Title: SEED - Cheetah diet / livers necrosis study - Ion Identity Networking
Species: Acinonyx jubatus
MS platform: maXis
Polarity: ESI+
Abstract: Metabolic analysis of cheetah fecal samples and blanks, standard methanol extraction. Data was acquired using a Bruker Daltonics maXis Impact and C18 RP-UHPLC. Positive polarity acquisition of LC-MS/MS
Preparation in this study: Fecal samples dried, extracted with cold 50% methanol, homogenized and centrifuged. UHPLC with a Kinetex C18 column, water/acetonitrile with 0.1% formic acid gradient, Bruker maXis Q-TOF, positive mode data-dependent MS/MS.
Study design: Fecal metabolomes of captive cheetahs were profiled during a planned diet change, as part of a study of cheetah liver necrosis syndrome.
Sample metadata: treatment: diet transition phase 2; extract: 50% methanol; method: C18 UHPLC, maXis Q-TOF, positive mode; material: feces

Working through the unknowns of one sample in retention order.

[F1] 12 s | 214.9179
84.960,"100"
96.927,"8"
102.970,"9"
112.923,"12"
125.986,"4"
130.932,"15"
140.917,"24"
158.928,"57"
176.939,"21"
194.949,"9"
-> Reads as inorganic or metal-containing ion.

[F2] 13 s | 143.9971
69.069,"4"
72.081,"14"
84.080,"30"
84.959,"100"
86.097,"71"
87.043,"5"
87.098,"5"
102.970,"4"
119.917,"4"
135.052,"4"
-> No formula scored well. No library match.

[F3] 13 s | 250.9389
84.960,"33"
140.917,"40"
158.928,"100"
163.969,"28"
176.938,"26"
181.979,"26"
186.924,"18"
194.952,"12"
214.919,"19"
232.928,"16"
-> Reads as inorganic or metal-containing ion.

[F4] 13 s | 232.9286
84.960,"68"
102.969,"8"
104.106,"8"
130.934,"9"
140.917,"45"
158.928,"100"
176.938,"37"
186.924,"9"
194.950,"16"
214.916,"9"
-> Reads as inorganic or metal-containing ion.

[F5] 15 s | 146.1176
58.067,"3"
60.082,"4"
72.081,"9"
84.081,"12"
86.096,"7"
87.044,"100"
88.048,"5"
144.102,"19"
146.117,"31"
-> Tentatively Acetylcholine, CC(=O)OCC[N+](C)(C)C (C7H16NO2, [M]+).
Peaks: 72.081 C4H10N+ loss of C3H6O2; 84.081 C5H10N+ loss of C2H6O2; 86.096 C5H12N+ loss of C2H4O2; 87.044 C4H7O2+ loss of C3H9N; 146.117 precursor
Chance of each structure for C7H16NO2 [M]+: Acetylcholine, CC(=O)OCC[N+](C)(C)C 0.57; Deoxycarnitine, C[N+](C)(C)CCCC(=O)O 0.09; something else 0.34

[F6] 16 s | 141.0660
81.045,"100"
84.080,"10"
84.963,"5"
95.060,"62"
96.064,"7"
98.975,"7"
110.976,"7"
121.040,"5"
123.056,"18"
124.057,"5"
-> Likely formula C6H8N2O2 ([M+H]+, ion C6H9N2O2+). This scan alone may not settle the call.
Peaks: 81.045 C4H5N2+ loss of C2H4O2; 95.060 C5H7N2+ loss of CH2O2; 123.056 C6H7N2O+ loss of H2O
Chance of each structure for C6H8N2O2 [M+H]+: imidazole propionate, O=C(O)CCc1c[nH]cn1 0.32; 1-hydroxy-3-(1H-imidazol-4-yl)propan-2-one, O=C(CO)Cc1c[nH]cn1 0.03; something else 0.65

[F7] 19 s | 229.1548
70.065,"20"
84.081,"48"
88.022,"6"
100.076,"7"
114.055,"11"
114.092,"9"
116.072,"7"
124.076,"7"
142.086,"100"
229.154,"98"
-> Tentatively Tmap, CC(C(=O)N1CCCC1C(=O)[O-])[N+](C)(C)C (C11H21N2O3, [M]+).
Peaks: 70.065 C4H8N+ loss of C7H13NO3; 84.081 C5H10N+ loss of C6H11NO3; 100.076 C5H10NO+ loss of C6H11NO2; 114.055 C5H8NO2+ loss of C6H13NO; 114.092 C6H12NO+ loss of C5H9NO2; 116.072 C5H10NO2+ loss of C6H11NO; 124.076 C7H10NO+ loss of C4H11NO2; 142.086 C7H12NO2+ loss of C4H9NO; 229.154 precursor
Chance of each structure for C11H20N2O3 [M]+: Tmap, CC(C(=O)N1CCCC1C(=O)[O-])[N+](C)(C)C 0.58; something else 0.42

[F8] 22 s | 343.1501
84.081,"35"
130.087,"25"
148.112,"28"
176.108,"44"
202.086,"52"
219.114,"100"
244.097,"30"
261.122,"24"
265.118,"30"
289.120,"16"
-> Likely formula C15H22N2O7 ([M+H]+, ion C15H23N2O7+). Class: Carboxylic acids and derivatives.
Peaks: 84.081 C5H10N+; 130.087 C6H12NO2+; 148.112 C10H14N+ loss of C5H9NO7; 176.108 C11H14NO+ loss of C4H9NO6; 202.086 C12H12NO2+ loss of C3H11NO5; 219.114 C12H15N2O2+ loss of C3H8O5; 244.097 C14H14NO3+ loss of CH9NO4; 265.118 C13H17N2O4+ loss of C2H6O3
Chance of each structure for C15H22N2O7 [M+H]+: NC(CCCCn1c(C(=O)O)ccc1C1OCC(O)C1O)C(=O)O (in silico) 0.13; something else 0.87

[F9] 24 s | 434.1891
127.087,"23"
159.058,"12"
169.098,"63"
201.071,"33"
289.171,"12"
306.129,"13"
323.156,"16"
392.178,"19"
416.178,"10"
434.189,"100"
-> Likely formula C17H31N5O4S2 ([M+H]+, ion C17H32N5O4S2+). This scan alone may not settle the call.
Peaks: 127.087 C6H11N2O+; 159.058 C6H11N2OS+; 169.098 C8H13N2O2+; 392.178 C15H30N5O3S2+ loss of C2H2O; 416.178 C17H30N5O3S2+ loss of H2O; 434.189 precursor

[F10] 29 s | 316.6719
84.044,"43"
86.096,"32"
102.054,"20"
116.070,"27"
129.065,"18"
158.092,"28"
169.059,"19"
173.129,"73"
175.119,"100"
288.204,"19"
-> Small ions: 116.070 C5H10NO2+, 102.054 C4H8NO2+, 86.096 C5H12N+, 84.044 C4H6NO+. Possible markers: 86.096 (leucine or isoleucine immonium), 84.044 (glutamate or glutamine fragment). No formula scored well. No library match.

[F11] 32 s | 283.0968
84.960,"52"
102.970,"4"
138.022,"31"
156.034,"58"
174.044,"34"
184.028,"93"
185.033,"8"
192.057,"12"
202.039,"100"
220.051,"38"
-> Reads as calcium adduct ion (CaC11H19N2O4+).

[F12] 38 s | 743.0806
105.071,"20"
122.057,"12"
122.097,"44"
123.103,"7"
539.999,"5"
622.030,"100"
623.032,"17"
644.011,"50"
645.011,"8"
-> Small ions: 122.097 C8H12N+, 105.071 C8H9+. No formula scored well. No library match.

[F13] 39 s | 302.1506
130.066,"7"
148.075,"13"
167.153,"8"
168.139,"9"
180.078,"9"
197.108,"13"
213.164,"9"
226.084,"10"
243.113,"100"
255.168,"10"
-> Small ions: 168.139 C10H18NO+, 130.066 C9H8N+. Ranked ion formulas (unconfirmed): C16H20N3O3+, score 0.41. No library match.

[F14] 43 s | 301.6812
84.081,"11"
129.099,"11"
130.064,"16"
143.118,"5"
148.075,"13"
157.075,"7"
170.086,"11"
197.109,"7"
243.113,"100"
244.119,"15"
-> Small ions: 84.081 C5H10N+. No formula scored well. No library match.

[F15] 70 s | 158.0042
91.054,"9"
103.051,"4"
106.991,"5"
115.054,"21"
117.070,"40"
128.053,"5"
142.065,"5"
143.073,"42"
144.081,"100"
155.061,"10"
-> No formula scored well. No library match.

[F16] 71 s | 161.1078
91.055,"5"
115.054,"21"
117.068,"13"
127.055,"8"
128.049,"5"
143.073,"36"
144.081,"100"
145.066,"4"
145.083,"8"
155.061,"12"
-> [M+H]+ of C10H12N2, probably Tryptamine, NCCc1c[nH]c2ccccc12. Class: Indoles and derivatives.
Peaks: 91.055 C7H7+ loss of C3H6N2; 115.054 C9H7+ loss of CH6N2; 143.073 C10H9N+•; 144.081 C10H10N+ loss of NH3
Chance of each structure for C10H12N2 [M+H]+: Tryptamine, NCCc1c[nH]c2ccccc12 0.83; something else 0.17

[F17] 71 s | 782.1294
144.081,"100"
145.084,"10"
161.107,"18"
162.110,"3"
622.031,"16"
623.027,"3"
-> Small ions: 161.107 C10H13N2+, 144.081 C10H10N+. No formula scored well. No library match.

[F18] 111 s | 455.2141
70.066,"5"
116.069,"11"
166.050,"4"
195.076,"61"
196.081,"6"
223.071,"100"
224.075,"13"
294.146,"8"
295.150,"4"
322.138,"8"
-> Ranked ion formulas (unconfirmed): C20H31N4O8+, score 0.19. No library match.

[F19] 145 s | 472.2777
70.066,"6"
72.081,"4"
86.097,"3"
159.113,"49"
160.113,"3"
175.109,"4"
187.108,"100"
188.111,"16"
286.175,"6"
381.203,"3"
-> Best ion formula, uncertain: C21H38N5O7+.
Peaks: 70.066 C4H8N+; 159.113 C7H15N2O2+; 187.108 C8H15N2O3+

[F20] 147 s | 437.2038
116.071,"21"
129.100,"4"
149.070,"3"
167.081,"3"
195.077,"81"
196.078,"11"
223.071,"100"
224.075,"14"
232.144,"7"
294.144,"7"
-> Best ion formula, uncertain: C20H29N4O7+.
Peaks: 116.071 C5H10NO2+; 195.077 C9H11N2O3+; 223.071 C10H11N2O4+; 232.144 C13H18N3O+; 294.144 C14H20N3O4+ loss of C6H9NO3

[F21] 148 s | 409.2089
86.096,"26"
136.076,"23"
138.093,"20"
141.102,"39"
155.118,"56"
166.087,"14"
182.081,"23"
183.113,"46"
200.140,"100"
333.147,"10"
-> [M+H]+ of C19H28N4O6; a weak lead is Asn-Leu-Tyr, CC(C)CC(NC(=O)C(N)CC(N)=O)C(=O)NC(Cc1ccc(O)cc1)C(=O)O or something close to it. Class: Polypeptides.
Peaks: 86.096 C5H12N+; 136.076 C8H10NO+; 141.102 C7H13N2O+; 155.118 C8H15N2O+; 166.087 C9H12NO2+; 182.081 C9H12NO3+; 183.113 C9H15N2O2+; 200.140 C9H18N3O2+
Chance of each structure for C19H28N4O6 [M+H]+: Asn-Leu-Tyr, CC(C)CC(NC(=O)C(N)CC(N)=O)C(=O)NC(Cc1ccc(O)cc1)C(=O)O 0.42; Asn-Ile-Tyr, CCC(C)C(NC(=O)C(N)CC(N)=O)C(=O)NC(Cc1ccc(O)cc1)C(=O)O 0.10; something else 0.48

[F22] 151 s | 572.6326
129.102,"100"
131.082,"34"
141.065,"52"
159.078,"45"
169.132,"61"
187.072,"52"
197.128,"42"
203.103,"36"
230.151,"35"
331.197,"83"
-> Small ions: 131.082 C5H11N2O2+, 129.102 C6H13N2O+. No formula scored well. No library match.

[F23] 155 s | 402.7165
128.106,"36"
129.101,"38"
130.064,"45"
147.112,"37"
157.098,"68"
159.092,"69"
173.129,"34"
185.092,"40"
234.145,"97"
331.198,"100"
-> Small ions: 173.129 C8H17N2O2+, 159.092 C10H11N2+. Possible markers: 159.092 (tryptophan immonium). No formula scored well. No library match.

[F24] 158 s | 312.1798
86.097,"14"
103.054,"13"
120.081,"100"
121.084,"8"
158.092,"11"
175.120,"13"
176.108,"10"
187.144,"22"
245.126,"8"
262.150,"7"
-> Small ions: 120.081 C8H10N+, 86.097 C5H12N+. Possible markers: 120.081 (phenylalanine immonium). Ranked ion formulas (unconfirmed): C16H26NO5+, score 0.24. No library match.

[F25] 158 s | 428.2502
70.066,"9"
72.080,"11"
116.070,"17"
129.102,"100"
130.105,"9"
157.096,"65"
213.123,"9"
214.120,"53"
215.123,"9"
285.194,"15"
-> [M+H]+ of C19H33N5O6; a weak lead is CC(C)C(NC(=O)CN)C(=O)NCC(=O)NC(C(=O)N1CCCC1C(=O)O)C(C)C or something close to it. Class: Polypeptides.
Peaks: 70.066 C4H8N+; 116.070 C5H10NO2+; 129.102 C6H13N2O+; 213.123 C10H17N2O3+
Chance of each structure for C19H33N5O6 [M+H]+: CC(C)C(NC(=O)CN)C(=O)NCC(=O)NC(C(=O)N1CCCC1C(=O)O)C(C)C 0.61; something else 0.39

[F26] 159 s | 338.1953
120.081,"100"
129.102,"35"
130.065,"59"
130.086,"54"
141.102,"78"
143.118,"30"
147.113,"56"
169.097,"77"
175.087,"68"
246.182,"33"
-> Small ions: 147.113 C6H15N2O2+, 143.118 C7H15N2O+, 141.102 C7H13N2O+, 130.065 C9H8N+, 129.102 C6H13N2O+, 120.081 C8H10N+. Possible markers: 130.065 (indole methylene), 120.081 (phenylalanine immonium). No formula scored well. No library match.

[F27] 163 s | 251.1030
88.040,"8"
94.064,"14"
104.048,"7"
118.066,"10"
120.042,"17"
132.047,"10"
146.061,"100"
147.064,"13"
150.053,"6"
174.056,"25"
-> [M+H]+ of C12H14N2O4, probably 2-acetamido-4-(2-aminophenyl)-4-oxobutanoic acid, CC(=O)NC(CC(=O)c1ccccc1N)C(=O)O. Class: Organooxygen compounds.
Peaks: 88.040 C3H6NO2+ loss of C9H9NO2; 118.066 C8H8N+ loss of C4H7NO4; 146.061 C9H8NO+ loss of C3H7NO3; 174.056 C10H8NO2+ loss of C2H7NO2
Chance of each structure for C12H14N2O4 [M+H]+: 2-acetamido-4-(2-aminophenyl)-4-oxobutanoic acid, CC(=O)NC(CC(=O)c1ccccc1N)C(=O)O 0.85; something else 0.15

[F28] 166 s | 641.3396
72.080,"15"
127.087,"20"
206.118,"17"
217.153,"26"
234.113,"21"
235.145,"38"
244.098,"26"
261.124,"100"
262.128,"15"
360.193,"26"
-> Small ions: 127.087 C6H11N2O+, 72.080 C4H10N+. No formula scored well. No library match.

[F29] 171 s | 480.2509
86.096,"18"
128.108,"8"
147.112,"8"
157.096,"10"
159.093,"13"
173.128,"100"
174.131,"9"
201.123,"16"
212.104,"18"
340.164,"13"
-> Small ions: 173.128 C8H17N2O2+, 86.096 C5H12N+. Possible markers: 86.096 (leucine or isoleucine immonium). No formula scored well. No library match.

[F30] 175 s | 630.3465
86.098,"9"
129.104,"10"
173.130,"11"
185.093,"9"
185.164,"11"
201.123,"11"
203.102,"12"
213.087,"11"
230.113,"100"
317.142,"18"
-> Likely formula C27H47N7O10 ([M+H]+, ion C27H48N7O10+). Class: Polypeptides. This scan alone may not settle the call.
Peaks: 185.164 C10H21N2O+; 201.123 C9H17N2O3+; 203.102 C8H15N2O4+; 213.087 C9H13N2O4+; 230.113 C9H16N3O4+; 317.142 C7H21N6O8+

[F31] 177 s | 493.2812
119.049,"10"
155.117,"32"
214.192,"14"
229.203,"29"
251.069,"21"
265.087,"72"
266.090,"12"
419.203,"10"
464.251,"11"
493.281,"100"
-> Composition C28H37N4O4+; not identified further.
Peaks: 119.049 C8H7O+; 155.117 C8H15N2O+; 214.192 C11H24N3O+; 229.203 C11H25N4O+; 251.069 C14H9N3O2+•; 493.281 precursor

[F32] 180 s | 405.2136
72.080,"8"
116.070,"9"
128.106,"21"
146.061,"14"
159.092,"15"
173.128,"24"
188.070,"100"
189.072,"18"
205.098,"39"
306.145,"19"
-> [M+H]+ of C20H28N4O5; probably CC(C)C(N)C(=O)NC(C(=O)NC(Cc1c[nH]c2ccccc12)C(=O)O)C(C)O or a near isomer. Class: Polypeptides.
Peaks: 72.080 C4H10N+; 146.061 C9H8NO+; 159.092 C10H11N2+; 173.128 C8H17N2O2+; 188.070 C11H10NO2+; 306.145 C15H20N3O4+ loss of C5H9NO
Chance of each structure for C20H28N4O5 [M+H]+: CC(C)C(N)C(=O)NC(C(=O)NC(Cc1c[nH]c2ccccc12)C(=O)O)C(C)O 0.72; something else 0.28

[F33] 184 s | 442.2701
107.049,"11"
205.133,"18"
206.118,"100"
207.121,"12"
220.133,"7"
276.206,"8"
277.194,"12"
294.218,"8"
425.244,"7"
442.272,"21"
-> Likely formula C25H35N3O4 ([M+H]+, ion C25H36N3O4+). Class: Phenols.
Peaks: 107.049 C7H7O+; 205.133 C12H17N2O+; 206.118 C12H16NO2+; 220.133 C13H18NO2+; 276.206 C16H26N3O+ loss of C9H10O3; 294.218 C16H28N3O2+ loss of C9H8O2; 425.244 C25H33N2O4+ loss of NH3; 442.272 precursor
Chance of each structure for C25H35N3O4 [M+H]+: NCCCCN(CCCNC(=O)CCc1ccc(O)cc1)C(=O)CCc1ccc(O)cc1 (in silico) 0.11; O=C(CCc1ccc(O)cc1)NCCCCNCCCNC(=O)CCc1ccc(O)cc1 (in silico) 0.05; something else 0.84

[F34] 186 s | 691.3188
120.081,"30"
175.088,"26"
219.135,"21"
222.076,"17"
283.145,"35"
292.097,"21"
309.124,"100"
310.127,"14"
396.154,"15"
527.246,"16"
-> Best ion formula, uncertain: C33H47N4O12+.
Peaks: 120.081 C8H10N+; 175.088 C10H11N2O+; 222.076 C11H12NO4+; 283.145 C17H19N2O2+; 292.097 C18H14NO3+; 309.124 C18H17N2O3+; 396.154 C18H24N2O8+•; 527.246 C24H37N3O10+•
